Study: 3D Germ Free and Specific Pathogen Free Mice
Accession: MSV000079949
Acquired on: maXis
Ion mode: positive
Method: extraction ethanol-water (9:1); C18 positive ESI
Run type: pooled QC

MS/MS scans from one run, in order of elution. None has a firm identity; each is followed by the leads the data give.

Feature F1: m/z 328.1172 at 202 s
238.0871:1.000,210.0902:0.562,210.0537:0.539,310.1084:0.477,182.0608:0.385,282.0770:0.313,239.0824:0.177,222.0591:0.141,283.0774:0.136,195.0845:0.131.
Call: Ion formula probably C18H18NO5+.
Fragment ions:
182.0608 C12H8NO+
210.0537 C13H8NO2+
210.0902 C14H12NO+
238.0871 C15H12NO2+
282.0770 C16H12NO4+
310.1084 C18H16NO4+

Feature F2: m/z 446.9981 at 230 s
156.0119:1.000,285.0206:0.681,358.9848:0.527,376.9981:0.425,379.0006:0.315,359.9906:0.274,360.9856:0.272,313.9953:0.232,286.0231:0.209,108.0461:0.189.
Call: Reads as metal adduct ion.

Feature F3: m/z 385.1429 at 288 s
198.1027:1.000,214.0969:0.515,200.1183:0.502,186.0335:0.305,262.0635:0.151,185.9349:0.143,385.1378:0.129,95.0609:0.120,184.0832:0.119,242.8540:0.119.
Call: Ion formula probably C18H21N6O2S+.
Fragment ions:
95.0609 C5H7N2+
184.0832 C6H10N5O2+
200.1183 C12H14N3+
214.0969 C12H12N3O+
262.0635 C12H12N3O2S+

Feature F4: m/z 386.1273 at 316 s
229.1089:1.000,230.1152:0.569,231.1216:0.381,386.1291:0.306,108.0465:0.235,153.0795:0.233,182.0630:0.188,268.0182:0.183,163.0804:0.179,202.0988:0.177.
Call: Ion C18H20N5O3S+, likely [M+H]+ of C18H19N5O3S; structure open.

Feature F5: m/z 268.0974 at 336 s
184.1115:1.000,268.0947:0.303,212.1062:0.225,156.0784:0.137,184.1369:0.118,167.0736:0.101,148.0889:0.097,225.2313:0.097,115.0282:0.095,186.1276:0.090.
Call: Ion formula probably C16H14NO3+. Likely class: Coumarins and derivatives.
Fragment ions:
167.0736 C12H9N+•
184.1115 C13H14N+
212.1062 C14H14NO+
268.0947 C16H14NO3+ (precursor)
Ranked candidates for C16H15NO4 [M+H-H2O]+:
Coumarin 343, O=C(O)c1cc2cc3c4c(c2oc1=O)CCCN4CCC3 0.30
none of these 0.70

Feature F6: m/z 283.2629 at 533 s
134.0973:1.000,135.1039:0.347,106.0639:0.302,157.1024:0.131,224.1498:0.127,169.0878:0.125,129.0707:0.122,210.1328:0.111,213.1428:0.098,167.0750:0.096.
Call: Ion formula probably C18H35O2+. Some main peaks are unassigned, so the spectrum may be mixed.

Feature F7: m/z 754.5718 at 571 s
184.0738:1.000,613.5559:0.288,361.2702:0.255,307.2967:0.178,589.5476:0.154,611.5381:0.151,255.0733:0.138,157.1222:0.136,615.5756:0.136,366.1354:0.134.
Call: Ion formula probably C43H81NO7P+.
Fragment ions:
157.1222 C9H17O2+
184.0738 C5H15NO4P+
611.5381 C41H71O3+
613.5559 C41H73O3+

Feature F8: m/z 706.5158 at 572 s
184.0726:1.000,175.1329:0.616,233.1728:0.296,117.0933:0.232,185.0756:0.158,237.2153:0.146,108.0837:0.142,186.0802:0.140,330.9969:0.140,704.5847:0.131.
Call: Ion formula probably C41H73NO6P+.

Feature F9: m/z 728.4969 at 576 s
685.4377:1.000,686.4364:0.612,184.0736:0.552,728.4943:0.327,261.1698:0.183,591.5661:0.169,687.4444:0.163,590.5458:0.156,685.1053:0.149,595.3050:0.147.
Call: Formula: undetermined. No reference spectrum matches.

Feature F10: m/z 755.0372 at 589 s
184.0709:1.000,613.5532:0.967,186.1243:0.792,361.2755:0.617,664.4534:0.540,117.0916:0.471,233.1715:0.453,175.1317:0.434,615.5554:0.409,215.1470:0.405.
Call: By mass alone: 117.0916 C6H13O2+. Formula: undetermined. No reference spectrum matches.
